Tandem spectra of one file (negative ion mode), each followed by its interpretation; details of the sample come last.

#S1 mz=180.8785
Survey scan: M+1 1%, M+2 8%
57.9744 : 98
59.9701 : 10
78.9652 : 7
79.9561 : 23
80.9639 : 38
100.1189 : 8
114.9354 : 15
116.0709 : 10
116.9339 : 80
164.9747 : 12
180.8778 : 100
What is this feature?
Reads as inorganic or metal-containing ion. Retention 731 s. Collision energy 30.

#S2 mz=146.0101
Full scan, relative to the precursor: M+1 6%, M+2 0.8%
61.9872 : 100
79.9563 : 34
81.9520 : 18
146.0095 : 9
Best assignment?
Reads as inorganic or metal-containing ion. Retention 740 s. Collision energy 30.

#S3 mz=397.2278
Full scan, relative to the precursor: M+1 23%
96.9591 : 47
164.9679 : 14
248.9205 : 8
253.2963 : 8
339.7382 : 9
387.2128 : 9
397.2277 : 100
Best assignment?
Ion formula probably C18H37O7S-. A better scan would help confirm this. Retention 723 s. Collision energy 30.

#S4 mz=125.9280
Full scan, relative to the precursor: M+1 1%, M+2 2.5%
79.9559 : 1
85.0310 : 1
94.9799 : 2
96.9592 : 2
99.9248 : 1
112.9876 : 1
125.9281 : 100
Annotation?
Reads as inorganic or metal-containing ion. A better scan would help confirm this. Retention 740 s. Collision energy 30.

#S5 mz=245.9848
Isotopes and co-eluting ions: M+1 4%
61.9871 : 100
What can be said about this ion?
Reads as inorganic or metal-containing ion. A better scan would help confirm this. Retention 717 s. Collision energy 30.

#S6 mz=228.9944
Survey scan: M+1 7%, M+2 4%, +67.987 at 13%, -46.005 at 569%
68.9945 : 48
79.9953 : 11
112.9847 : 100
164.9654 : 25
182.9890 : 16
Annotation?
Ion formula C4H3F6O4-; adduct and structure open. Retention 730 s. Collision energy 30.

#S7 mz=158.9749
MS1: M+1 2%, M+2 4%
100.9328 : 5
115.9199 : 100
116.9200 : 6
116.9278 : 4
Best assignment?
Reads as inorganic or metal-containing ion. Retention 717 s. Collision energy 30.

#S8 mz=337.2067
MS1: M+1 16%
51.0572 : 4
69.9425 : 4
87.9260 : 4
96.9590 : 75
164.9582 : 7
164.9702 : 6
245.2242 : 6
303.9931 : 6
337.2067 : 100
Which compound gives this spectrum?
Ion formula C16H33O5S-; adduct and structure open. A better scan would help confirm this. Retention 736 s. Collision energy 30.

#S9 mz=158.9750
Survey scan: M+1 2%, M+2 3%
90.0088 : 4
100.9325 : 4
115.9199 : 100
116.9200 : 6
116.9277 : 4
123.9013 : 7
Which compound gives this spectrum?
Reads as inorganic or metal-containing ion. Retention 740 s. Collision energy 30.

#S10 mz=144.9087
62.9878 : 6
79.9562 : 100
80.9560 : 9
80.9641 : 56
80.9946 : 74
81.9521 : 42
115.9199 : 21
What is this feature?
Reads as inorganic or metal-containing ion. The spectrum may be mixed. Retention 739 s. Collision energy 30.

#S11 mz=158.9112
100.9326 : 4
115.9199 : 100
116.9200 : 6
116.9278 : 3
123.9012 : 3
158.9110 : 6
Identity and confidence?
Reads as inorganic or metal-containing ion. The spectrum may be mixed. Retention 718 s. Collision energy 30.

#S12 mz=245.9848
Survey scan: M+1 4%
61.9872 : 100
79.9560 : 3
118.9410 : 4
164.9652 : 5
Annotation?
Reads as inorganic or metal-containing ion. A better scan would help confirm this. Retention 733 s. Collision energy 30.

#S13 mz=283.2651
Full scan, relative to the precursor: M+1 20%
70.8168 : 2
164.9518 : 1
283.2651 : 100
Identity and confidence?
Ion formula probably C18H35O2-. A better scan would help confirm this. Retention 739 s. Collision energy 30.

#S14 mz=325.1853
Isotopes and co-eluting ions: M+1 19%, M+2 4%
119.0486 : 1
164.9713 : 1
165.0156 : 1
183.0121 : 26 <C8H7O3S- loss of C10H22>
280.0860 : 1
325.1854 : 100 <C18H29O3S- precursor>
Identity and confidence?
Ion C18H29O3S-, likely [M-H]- of C18H30O3S; structure open. Class: Benzene and substituted derivatives. A better scan would help confirm this. Retention 723 s. Collision energy 30.
Possible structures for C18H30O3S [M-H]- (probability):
- 16% 4-dodecan-3-ylbenzenesulfonic acid, CCCCCCCCCC(CC)c1ccc(S(=O)(=O)O)cc1
- 11% 4-dodecan-6-ylbenzenesulfonic acid, CCCCCCC(CCCCC)c1ccc(S(=O)(=O)O)cc1
- 6% 4-dodecan-2-ylbenzenesulfonic acid, CCCCCCCCCCC(C)c1ccc(S(=O)(=O)O)cc1
- 5% Dodecylbenzenesulfonic acid, CCCCCCCCCCCCc1ccc(S(=O)(=O)O)cc1
- 62% other

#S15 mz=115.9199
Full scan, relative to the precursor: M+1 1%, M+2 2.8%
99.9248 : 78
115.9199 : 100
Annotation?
Reads as inorganic or metal-containing ion. Retention 740 s. Collision energy 30.

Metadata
Organism: Homo sapiens
Mass spectrometer: Thermo Q Exactive Orbitrap
Time: 24 h
Method: negative mode, reversed phase
Strain: T24 bladder cancer cell line
Material: cultured cells
Run details: sample source: T24 cells; treatment: Hypoxia plus glucose restriction
Dataset: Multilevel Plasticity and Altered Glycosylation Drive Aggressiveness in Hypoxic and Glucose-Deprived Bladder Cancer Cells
